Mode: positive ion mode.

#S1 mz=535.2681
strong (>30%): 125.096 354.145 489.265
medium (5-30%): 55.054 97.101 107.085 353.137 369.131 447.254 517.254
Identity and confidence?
Ion formula probably C32H39O7+. (p = 0.54). Elutes at 415 s.
Annotated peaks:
- 369.131: C21H21O6+
- 354.145: C21H22O5+•
- 353.137: C21H21O5+
- 125.096: C8H13O+
- 107.085: C8H11+
- 97.101: C7H13+
- 55.054: C4H7+

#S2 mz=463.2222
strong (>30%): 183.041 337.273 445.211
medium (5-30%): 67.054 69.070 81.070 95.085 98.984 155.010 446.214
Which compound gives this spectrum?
Mass differences fit H2O to 445.211. Fragments with one fitting formula: 95.085 C7H11+, 81.070 C6H9+, 69.070 C5H9+, 67.054 C5H7+. Formula: undetermined. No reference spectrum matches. Elutes at 417 s.

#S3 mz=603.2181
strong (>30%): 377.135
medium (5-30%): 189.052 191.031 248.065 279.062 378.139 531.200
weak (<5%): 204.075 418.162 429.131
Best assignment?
Ion formula probably C32H36NaO10+. Another ion of the same compound would help confirm this. (p = 0.73). Elutes at 418 s.
Annotated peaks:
- 531.200: C31H31O8+ loss of CH5NaO2
- 377.135: C21H22NaO5+
- 279.062: C15H12NaO4+
- 248.065: C11H13NaO5+•
- 191.031: C8H8NaO4+
- 189.052: C9H10NaO3+

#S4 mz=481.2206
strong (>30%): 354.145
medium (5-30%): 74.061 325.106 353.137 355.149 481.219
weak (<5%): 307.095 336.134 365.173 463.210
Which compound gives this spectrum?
Composition C28H33O7+; not identified further. A better scan would help confirm this. (p = 0.94). Elutes at 421 s.
Annotated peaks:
- 481.219: C28H33O7+ precursor
- 354.145: C21H22O5+•
- 353.137: C21H21O5+
- 325.106: C19H17O5+
- 307.095: C19H15O4+

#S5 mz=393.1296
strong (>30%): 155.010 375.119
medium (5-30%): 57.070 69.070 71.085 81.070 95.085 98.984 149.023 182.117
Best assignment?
Ion formula probably C21H22NaO6+. (p = 0.63). Elutes at 422 s.
Annotated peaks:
- 375.119: C21H20NaO5+ loss of H2O
- 149.023: C8H5O3+
- 95.085: C7H11+
- 81.070: C6H9+
- 71.085: C5H11+
- 69.070: C5H9+
- 57.070: C4H9+

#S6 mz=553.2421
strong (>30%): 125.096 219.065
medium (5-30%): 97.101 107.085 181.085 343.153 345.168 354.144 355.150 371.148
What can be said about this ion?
Ion formula probably C31H37O9+. (p = 0.63). Elutes at 423 s.
Annotated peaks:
- 371.148: C21H23O6+
- 354.144: C21H22O5+•
- 345.168: C20H25O5+
- 343.153: C20H23O5+
- 219.065: C12H11O4+
- 181.085: C10H13O3+
- 125.096: C8H13O+
- 107.085: C8H11+
- 97.101: C7H13+

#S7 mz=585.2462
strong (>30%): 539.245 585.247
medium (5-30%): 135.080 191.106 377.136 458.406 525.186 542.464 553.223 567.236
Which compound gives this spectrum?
Ion formula probably C35H37O8+. Elutes at 425 s.

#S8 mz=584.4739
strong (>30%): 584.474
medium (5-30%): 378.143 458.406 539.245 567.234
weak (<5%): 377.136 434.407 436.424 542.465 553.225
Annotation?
Mass differences fit C2H2O to 542.465. Formula: undetermined. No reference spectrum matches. Elutes at 426 s.

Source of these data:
Source: Alternaria
MS platform: Q Exactive
This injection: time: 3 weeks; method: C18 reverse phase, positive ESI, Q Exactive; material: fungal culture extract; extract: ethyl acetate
Project: Chemical and Genetic Fungal Diversity
MassIVE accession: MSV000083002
